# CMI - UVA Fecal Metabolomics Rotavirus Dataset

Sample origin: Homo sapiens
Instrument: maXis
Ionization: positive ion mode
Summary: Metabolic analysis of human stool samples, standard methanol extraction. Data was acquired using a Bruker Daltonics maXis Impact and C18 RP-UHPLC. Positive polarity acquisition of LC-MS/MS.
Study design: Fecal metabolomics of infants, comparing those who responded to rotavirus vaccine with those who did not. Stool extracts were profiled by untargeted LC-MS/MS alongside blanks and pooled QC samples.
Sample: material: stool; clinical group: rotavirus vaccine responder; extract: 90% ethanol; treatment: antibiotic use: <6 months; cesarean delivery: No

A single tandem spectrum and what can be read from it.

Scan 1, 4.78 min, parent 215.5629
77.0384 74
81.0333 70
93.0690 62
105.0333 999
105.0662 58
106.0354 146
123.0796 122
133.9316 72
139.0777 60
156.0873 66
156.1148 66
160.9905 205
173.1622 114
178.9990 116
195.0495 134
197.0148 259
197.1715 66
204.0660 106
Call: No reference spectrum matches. No formula scored well.
